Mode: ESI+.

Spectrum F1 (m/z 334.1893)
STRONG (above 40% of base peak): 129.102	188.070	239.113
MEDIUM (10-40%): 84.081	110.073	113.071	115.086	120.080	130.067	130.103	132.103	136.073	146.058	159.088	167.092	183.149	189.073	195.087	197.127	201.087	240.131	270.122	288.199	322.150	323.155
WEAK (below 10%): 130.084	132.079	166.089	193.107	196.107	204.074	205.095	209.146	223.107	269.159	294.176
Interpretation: Small ions: 129.102 C6H13N2O+, 120.080 C8H10N+, 115.086 C5H11N2O+, 113.071 C5H9N2O+, 84.081 C5H10N+. Commonly read as 120.080 (phenylalanine immonium), though other structures fit. No confident formula. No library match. Eluted at 179 s.

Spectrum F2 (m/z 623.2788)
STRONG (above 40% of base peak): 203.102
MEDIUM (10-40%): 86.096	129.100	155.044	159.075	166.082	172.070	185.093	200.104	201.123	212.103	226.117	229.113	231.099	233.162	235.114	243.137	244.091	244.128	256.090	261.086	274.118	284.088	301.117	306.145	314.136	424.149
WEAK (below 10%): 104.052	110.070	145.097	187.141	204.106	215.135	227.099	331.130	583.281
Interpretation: Small ions: 155.044 C6H7N2O3+, 110.070 C5H8N3+, 86.096 C5H12N+. No confident formula. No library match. Eluted at 180 s.

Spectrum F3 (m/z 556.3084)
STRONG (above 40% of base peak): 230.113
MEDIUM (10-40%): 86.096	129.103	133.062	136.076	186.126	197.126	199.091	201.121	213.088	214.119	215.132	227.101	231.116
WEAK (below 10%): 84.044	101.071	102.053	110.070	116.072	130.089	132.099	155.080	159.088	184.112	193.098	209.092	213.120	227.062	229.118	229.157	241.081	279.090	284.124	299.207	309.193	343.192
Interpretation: Small ions: 129.103 C6H13N2O+, 101.071 C4H9N2O+, 86.096 C5H12N+, 84.044 C4H6NO+. Commonly read as 86.096 (leucine or isoleucine immonium), though other structures fit. No confident formula. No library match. Eluted at 180 s.

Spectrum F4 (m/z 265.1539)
STRONG (above 40% of base peak): 120.080 [C8H10N+]
MEDIUM (10-40%): 77.038 [C6H5+]	103.055 [C8H7+]	110.071	115.088
WEAK (below 10%): 80.009	84.083	93.070 [C7H9+]	93.090	97.051	104.055	108.085	110.095	111.053	112.087	116.070 [C5H10NO2+]	117.058	120.058	127.084	128.103	129.100	136.077	137.053	144.080 [C10H10N+]	146.057	152.080	159.090	160.082	181.113	184.073	185.065	191.020	198.058	199.109	206.140	228.178
Interpretation: Likely formula C14H20N2O3 ([M+H]+, ion C14H21N2O3+). Eluted at 182 s.

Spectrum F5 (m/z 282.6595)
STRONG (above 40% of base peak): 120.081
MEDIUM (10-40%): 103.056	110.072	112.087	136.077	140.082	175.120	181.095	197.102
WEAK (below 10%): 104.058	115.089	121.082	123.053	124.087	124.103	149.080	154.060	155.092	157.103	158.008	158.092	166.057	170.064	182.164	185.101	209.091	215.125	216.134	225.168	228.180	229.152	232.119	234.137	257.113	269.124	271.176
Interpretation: No confident formula. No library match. Eluted at 182 s.

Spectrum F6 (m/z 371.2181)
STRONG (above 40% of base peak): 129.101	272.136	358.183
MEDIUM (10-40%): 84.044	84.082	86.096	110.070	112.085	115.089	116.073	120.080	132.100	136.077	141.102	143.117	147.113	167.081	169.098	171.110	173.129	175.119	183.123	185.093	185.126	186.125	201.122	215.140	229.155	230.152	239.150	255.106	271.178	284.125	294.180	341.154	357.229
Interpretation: Small ions: 141.102 C7H13N2O+, 120.080 C8H10N+, 110.070 C5H8N3+, 86.096 C5H12N+, 84.044 C4H6NO+. Commonly read as 120.080 (phenylalanine immonium), 110.070 (histidine immonium), 86.096 (leucine or isoleucine immonium), though other structures fit. No confident formula. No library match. Eluted at 183 s.

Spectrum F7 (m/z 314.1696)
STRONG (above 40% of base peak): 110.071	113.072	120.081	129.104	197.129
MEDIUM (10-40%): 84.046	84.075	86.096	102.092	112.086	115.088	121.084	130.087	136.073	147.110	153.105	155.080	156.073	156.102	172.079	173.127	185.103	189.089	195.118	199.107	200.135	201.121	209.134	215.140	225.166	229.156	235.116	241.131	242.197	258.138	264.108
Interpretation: Best ion formula, uncertain: C14H24N3O5+. The call may need more than this one scan. Eluted at 184 s.

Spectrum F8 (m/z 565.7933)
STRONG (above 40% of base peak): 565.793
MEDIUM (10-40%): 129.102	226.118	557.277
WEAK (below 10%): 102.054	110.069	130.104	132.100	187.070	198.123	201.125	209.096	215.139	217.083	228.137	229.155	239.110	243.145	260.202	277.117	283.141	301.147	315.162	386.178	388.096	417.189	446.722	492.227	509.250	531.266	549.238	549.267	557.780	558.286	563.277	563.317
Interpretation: Small ions: 129.102 C6H13N2O+, 102.054 C4H8NO2+. No confident formula. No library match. Eluted at 185 s.

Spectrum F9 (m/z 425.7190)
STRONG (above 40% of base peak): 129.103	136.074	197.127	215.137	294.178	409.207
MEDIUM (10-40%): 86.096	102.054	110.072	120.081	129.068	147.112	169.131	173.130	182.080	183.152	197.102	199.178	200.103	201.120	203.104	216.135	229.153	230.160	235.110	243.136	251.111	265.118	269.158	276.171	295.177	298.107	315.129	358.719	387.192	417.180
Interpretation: Small ions: 120.081 C8H10N+, 102.054 C4H8NO2+, 86.096 C5H12N+. Commonly read as 120.081 (phenylalanine immonium), 86.096 (leucine or isoleucine immonium), though other structures fit. No confident formula. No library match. Eluted at 185 s.

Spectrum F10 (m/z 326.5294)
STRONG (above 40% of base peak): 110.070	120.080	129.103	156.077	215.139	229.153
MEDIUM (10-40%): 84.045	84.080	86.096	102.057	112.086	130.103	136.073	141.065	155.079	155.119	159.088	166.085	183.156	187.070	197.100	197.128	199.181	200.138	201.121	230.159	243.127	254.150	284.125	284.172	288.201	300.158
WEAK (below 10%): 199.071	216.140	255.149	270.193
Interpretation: Small ions: 120.080 C8H10N+, 112.086 C5H10N3+, 110.070 C5H8N3+, 86.096 C5H12N+, 84.080 C5H10N+, 84.045 C4H6NO+. Commonly read as 120.080 (phenylalanine immonium), 110.070 (histidine immonium), 86.096 (leucine or isoleucine immonium), though other structures fit. No confident formula. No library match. Eluted at 187 s.

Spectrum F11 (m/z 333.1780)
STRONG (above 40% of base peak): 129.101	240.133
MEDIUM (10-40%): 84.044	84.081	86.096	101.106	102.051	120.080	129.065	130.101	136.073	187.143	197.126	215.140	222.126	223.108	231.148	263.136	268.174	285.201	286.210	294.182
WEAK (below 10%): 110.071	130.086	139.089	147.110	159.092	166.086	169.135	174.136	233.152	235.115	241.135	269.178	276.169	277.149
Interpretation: Small ions: 130.086 C6H12NO2+, 129.065 C5H9N2O2+, 120.080 C8H10N+, 101.106 C5H13N2+, 86.096 C5H12N+, 84.081 C5H10N+, 84.044 C4H6NO+. Commonly read as 120.080 (phenylalanine immonium), 86.096 (leucine or isoleucine immonium), 84.081 (lysine or pipecolate immonium), though other structures fit. No confident formula. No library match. Eluted at 188 s.

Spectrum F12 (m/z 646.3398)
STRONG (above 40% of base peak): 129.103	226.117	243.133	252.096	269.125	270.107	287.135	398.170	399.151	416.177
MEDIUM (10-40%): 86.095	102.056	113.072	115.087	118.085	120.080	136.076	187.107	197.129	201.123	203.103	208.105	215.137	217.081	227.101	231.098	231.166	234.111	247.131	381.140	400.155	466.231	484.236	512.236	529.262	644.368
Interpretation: Small ions: 136.076 C8H10NO+, 120.080 C8H10N+, 118.085 C5H12NO2+, 115.087 C5H11N2O+. Commonly read as 136.076 (tyrosine immonium), 120.080 (phenylalanine immonium), though other structures fit. No confident formula. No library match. Eluted at 190 s.

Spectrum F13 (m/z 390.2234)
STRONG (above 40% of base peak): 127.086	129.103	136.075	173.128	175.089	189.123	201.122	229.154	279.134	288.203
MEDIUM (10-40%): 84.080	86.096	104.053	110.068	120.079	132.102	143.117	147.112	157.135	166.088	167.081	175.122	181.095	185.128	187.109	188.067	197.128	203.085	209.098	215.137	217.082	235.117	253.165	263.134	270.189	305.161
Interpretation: Small ions: 147.112 C6H15N2O2+, 136.075 C8H10NO+, 129.103 C6H13N2O+, 127.086 C6H11N2O+, 86.096 C5H12N+, 84.080 C5H10N+. Commonly read as 136.075 (tyrosine immonium), 86.096 (leucine or isoleucine immonium), 84.080 (lysine or pipecolate immonium), though other structures fit. No confident formula. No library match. Eluted at 191 s.

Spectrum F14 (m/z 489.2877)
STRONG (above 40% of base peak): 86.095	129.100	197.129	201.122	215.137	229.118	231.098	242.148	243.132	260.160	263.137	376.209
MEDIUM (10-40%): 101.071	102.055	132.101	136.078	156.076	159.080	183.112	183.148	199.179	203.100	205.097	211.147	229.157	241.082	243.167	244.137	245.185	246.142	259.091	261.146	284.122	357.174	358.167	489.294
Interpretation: Small ions: 156.076 C6H10N3O2+, 102.055 C4H8NO2+, 101.071 C4H9N2O+, 86.095 C5H12N+. Commonly read as 86.095 (leucine or isoleucine immonium), though other structures fit. No confident formula. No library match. Eluted at 191 s.

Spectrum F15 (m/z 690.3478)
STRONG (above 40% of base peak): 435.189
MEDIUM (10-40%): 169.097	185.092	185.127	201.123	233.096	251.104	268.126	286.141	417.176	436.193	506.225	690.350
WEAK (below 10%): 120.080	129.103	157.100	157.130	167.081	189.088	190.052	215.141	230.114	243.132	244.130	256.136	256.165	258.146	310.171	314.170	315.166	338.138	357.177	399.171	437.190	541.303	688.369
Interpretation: Small ions: 120.080 C8H10N+. No confident formula. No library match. Eluted at 192 s.

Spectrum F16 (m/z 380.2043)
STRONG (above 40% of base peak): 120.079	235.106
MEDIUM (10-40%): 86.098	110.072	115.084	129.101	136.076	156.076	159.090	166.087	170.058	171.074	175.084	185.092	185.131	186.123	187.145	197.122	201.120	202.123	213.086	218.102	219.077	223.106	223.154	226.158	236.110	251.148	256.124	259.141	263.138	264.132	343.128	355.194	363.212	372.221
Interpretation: Small ions: 159.090 C10H11N2+, 156.076 C6H10N3O2+. Commonly read as 159.090 (tryptophan immonium), though other structures fit. No confident formula. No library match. Eluted at 194 s.

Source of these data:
Species: Homo sapiens
Acquired on: maXis
Clinical group: cystic fibrosis
Method: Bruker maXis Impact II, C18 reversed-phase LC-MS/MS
Material: sputum
Extract: ethyl acetate and methanol
Title: Longitudinal CF Sputum Samples
Tags: Cystic Fibrosis
